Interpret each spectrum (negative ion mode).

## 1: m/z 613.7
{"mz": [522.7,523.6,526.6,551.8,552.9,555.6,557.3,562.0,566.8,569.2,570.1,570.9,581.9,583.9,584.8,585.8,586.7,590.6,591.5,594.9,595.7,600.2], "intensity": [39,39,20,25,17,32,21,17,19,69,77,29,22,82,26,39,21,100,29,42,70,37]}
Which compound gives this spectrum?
Likely inorganic or metal-containing ion. Estimated probability 0.65. RT 105.6 min. Energy setting: 35.

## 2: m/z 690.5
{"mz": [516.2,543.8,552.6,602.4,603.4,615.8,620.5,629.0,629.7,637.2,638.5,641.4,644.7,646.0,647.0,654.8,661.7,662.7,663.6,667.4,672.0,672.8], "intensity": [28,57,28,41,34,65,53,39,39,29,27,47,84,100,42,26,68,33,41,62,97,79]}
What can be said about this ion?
Likely inorganic or metal-containing ion. Estimated probability 0.65. RT 105.6 min. Energy setting: 35.

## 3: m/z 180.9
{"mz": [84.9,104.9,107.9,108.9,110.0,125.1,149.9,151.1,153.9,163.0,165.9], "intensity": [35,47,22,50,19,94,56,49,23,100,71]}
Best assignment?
Likely inorganic or metal-containing ion. Estimated probability 0.65. RT 105.3 min. Energy setting: 35.

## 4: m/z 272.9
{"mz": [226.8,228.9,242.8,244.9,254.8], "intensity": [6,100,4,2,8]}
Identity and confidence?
Likely inorganic or metal-containing ion. Estimated probability 0.65. RT 105.6 min. Energy setting: 35.

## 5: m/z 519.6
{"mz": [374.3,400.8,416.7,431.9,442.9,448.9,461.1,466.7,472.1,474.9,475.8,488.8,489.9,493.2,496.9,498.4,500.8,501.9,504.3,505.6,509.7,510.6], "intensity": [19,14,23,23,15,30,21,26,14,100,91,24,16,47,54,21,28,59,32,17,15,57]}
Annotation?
Likely inorganic or metal-containing ion. Estimated probability 0.65. The spectrum may be mixed. RT 105.8 min. Energy setting: 35.

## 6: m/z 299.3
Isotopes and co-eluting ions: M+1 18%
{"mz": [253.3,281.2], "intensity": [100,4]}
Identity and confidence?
Ion formula probably C18H35O3-. This scan alone may not settle the call. Estimated probability 0.88. RT 104.3 min. Energy setting: 35.

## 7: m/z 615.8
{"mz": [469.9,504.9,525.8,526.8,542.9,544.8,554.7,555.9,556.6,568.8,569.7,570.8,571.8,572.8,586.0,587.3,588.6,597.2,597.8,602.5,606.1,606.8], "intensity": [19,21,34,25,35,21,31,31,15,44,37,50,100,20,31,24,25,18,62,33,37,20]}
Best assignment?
Likely inorganic or metal-containing ion. Estimated probability 0.65. RT 105.4 min. Energy setting: 35.

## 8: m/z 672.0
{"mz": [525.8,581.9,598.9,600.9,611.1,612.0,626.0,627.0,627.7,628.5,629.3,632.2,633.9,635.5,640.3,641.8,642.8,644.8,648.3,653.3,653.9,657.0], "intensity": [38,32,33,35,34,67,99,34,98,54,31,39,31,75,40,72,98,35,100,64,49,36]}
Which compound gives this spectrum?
Likely inorganic or metal-containing ion. Estimated probability 0.65. RT 105.5 min. Energy setting: 35.

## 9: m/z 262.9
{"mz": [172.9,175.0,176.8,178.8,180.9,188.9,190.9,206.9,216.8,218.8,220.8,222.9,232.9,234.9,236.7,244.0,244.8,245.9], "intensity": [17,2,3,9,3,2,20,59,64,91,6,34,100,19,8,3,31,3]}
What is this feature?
Likely inorganic or metal-containing ion. Estimated probability 0.65. RT 105.2 min. Energy setting: 35.

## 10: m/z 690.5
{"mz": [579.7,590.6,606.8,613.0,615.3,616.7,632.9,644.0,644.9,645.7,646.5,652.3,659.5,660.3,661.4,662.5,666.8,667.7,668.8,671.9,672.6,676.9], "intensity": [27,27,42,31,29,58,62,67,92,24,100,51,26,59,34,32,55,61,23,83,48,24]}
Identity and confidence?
Likely inorganic or metal-containing ion. Estimated probability 0.65. The spectrum may be mixed. RT 105.5 min. Energy setting: 35.

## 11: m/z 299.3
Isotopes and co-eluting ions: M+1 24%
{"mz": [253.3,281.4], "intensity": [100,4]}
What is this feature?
Ion formula probably C18H35O3-. This scan alone may not settle the call. RT 104.2 min. Energy setting: 35.

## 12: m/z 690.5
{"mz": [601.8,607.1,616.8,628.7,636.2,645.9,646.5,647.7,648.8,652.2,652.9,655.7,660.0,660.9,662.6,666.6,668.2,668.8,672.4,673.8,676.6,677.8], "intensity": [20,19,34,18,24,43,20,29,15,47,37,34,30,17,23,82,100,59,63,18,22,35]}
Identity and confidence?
Likely inorganic or metal-containing ion. Estimated probability 0.65. RT 106.0 min. Energy setting: 35.

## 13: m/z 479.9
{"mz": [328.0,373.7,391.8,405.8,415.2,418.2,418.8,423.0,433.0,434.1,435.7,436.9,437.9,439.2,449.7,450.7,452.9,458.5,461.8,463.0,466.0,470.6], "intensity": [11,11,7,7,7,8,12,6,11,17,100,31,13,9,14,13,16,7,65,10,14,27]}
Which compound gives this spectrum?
Likely inorganic or metal-containing ion. Estimated probability 0.65. RT 105.6 min. Energy setting: 35.

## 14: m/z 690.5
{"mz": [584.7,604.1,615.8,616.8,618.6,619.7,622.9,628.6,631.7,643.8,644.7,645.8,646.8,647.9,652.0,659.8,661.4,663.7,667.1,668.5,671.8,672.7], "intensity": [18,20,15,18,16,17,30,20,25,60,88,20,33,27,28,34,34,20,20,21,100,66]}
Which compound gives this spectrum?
Likely inorganic or metal-containing ion. Estimated probability 0.65. The spectrum may be mixed. RT 105.4 min. Energy setting: 35.

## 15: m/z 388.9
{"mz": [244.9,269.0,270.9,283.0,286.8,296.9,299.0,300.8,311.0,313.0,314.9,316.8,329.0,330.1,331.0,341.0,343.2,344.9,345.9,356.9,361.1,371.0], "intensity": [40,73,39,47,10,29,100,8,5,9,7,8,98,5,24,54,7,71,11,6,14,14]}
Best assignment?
Likely inorganic or metal-containing ion. Estimated probability 0.65. RT 105.3 min. Energy setting: 35.

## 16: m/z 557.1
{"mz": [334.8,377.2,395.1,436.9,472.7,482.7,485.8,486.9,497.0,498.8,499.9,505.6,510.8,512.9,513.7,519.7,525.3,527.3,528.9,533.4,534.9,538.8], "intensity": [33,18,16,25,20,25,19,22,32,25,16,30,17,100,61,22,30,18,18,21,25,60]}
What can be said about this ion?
Likely inorganic or metal-containing ion. Estimated probability 0.65. The spectrum may be mixed. RT 105.8 min. Energy setting: 35.

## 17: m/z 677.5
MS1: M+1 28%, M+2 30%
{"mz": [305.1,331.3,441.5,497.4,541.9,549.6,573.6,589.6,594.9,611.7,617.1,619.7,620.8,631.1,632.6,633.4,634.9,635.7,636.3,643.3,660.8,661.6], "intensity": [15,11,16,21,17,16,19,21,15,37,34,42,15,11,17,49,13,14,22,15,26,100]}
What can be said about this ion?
Likely inorganic or metal-containing ion. Estimated probability 0.65. RT 104.7 min. Energy setting: 35.

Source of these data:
Listed for the study as a whole: food metagenome, blank sample
Instrument: LTQ-FT (Thermo Fisher Scientific)
Sample: organism: food metagenome; food: Pork sausage Vienna
Study: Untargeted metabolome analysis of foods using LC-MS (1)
